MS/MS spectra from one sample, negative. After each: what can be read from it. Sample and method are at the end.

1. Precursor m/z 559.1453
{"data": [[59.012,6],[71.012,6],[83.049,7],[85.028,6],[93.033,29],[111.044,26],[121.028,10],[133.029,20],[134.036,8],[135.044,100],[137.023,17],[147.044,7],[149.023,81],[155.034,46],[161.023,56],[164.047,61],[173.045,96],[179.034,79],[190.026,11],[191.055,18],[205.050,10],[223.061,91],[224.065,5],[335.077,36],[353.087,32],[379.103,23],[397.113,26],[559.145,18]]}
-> Ion C27H27O13-, likely [M-H]- of C27H28O13; structure open. Energy setting: 27.5.

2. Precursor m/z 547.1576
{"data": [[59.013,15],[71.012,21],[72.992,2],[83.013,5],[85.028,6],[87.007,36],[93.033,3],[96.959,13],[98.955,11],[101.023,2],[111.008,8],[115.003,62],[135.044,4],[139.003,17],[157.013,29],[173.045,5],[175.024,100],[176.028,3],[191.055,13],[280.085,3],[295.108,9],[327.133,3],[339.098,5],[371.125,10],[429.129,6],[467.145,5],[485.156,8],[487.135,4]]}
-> Precursor loses C6H8O6 to 371.125. Tentative formulas, best first: C17H33N4O12P2- (score 0.29, explains 91%). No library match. Energy setting: 27.5.

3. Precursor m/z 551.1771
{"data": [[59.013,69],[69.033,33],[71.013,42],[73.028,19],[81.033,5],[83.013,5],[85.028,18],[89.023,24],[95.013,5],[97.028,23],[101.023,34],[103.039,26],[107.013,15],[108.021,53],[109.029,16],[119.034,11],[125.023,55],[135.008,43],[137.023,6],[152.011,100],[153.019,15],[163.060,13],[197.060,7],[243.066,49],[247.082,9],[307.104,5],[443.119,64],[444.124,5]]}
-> Fragments with one fitting formula: 108.021 C4H2N3O-. Tentative formulas, best first: C21H28N8O8P- (score 0.08, explains 100%). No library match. Energy setting: 27.5.

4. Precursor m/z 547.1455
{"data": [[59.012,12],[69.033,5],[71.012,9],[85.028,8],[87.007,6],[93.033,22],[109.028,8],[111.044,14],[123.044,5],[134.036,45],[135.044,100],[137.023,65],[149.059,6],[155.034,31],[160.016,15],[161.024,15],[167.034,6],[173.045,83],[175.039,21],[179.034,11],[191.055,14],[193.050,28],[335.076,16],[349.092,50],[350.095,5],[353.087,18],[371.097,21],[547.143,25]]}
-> Composition C26H27O13-; not identified further. Energy setting: 27.5.

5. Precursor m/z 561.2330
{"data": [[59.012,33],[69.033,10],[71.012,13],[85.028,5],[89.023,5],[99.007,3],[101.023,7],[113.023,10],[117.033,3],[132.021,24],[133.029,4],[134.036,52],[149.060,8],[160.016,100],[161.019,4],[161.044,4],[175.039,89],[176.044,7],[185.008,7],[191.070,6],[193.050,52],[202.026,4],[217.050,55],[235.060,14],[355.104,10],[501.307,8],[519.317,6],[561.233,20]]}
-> Tentative formulas, best first: C23H38N4O10P- (score 0.21, explains 94%). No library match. Energy setting: 27.5.

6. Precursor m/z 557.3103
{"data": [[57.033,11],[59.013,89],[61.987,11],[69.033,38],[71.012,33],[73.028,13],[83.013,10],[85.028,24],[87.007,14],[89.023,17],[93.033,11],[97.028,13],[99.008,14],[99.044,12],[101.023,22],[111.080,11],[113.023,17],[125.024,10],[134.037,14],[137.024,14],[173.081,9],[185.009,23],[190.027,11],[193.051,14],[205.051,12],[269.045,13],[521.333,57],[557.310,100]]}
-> No formula scored well. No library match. Energy setting: 27.5.

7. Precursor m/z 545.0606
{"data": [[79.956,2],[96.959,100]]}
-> Likely inorganic or metal-containing ion. Energy setting: 27.5.

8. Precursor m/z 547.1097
{"data": [[59.012,5],[89.023,2],[133.028,16],[135.044,12],[161.024,45],[164.047,2],[179.034,7],[223.060,3],[255.029,7],[256.037,4],[265.072,2],[268.038,2],[269.045,10,"C15H9O5-"],[283.024,2],[284.033,100,"C15H8O6-•"],[285.036,8],[297.040,2],[299.056,98,"C16H11O6-"],[300.059,9],[341.067,2]]}
-> [M-H]- of C25H24O14; probably Chrysoeriol 7-O-(6''-malonyl-glucoside), COc1cc(-c2cc(=O)c3c(O)cc(OC4OC(COC(=O)CC(=O)O)C(O)C(O)C4O)cc3o2)ccc1O or a near isomer. Energy setting: 27.5.

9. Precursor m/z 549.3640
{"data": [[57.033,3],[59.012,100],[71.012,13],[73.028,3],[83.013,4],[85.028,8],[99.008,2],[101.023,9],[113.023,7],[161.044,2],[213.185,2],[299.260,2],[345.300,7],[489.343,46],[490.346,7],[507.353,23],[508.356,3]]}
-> Precursor loses C2H2O to 507.353, C2H4O2 to 489.343. No formula scored well. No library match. Energy setting: 27.5.

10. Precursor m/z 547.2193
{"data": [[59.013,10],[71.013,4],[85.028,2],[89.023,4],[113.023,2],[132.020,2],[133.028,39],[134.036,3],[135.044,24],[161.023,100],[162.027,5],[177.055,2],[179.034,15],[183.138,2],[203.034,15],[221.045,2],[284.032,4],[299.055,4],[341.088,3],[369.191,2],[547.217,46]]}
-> Tentative formulas, best first: C29H31N4O7- (score 0.09, explains 93%). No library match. Energy setting: 27.5.

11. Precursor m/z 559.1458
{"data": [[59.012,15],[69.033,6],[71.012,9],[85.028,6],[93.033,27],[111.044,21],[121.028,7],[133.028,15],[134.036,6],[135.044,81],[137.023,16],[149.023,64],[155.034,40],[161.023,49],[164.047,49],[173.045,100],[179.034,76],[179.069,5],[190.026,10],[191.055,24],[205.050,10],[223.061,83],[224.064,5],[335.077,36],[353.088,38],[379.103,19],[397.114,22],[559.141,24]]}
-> Composition C27H27O13-; not identified further. Energy setting: 27.5.

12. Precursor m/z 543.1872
{"data": [[63.023,3],[65.002,9],[83.013,5],[107.013,15],[132.057,11],[151.003,47],[161.096,5,"C11H13O-"],[164.047,7],[169.013,3],[177.019,5,"C9H5O4-"],[187.112,34,"C13H15O-"],[188.116,3],[339.124,100,"C20H19O5-"],[340.127,10]]}
-> Ion C28H31O11-, likely [M-H]- of C28H32O11; structure open. Energy setting: 27.5.

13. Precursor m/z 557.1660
{"data": [[59.013,7],[61.987,4],[133.028,2],[188.011,4],[200.011,2],[201.018,5],[253.051,3],[281.045,2],[297.040,5],[298.048,3],[309.040,41,"C17H9O6-"],[310.045,5],[325.108,5,"C19H17O5-"],[352.095,20,"C20H16O6-•"],[353.103,100,"C20H17O6-"],[354.106,9],[557.166,77,"precursor"]]}
-> [M-H]- of C28H30O12; a weak lead is CC(=O)OCC1OC(Oc2cc(O)c3c(=O)c(O)c(-c4ccc(O)cc4)oc3c2CC=C(C)C)C(O)C(O)C1O or something close to it. Energy setting: 27.5.

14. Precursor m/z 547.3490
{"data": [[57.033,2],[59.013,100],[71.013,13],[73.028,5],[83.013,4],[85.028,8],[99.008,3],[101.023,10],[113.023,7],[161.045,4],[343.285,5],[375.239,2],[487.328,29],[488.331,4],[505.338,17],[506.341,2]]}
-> Precursor loses C2H2O to 505.338, C2H4O2 to 487.328. No formula scored well. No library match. Energy setting: 27.5.

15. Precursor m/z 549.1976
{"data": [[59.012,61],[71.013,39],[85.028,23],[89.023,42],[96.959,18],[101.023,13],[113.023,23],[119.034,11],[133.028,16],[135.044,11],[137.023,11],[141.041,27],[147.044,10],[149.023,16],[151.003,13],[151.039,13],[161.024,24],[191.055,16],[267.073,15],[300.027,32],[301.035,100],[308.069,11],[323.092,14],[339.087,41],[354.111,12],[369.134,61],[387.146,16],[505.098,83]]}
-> Composition C27H33O12-; not identified further. Energy setting: 27.5.

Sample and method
Organism listed for the study: Wisteria sinensis
Mass spectrometer: Q Exactive
Project: Reference metabolome of Wisteria sinensis, several tissues, redundant spectra removed
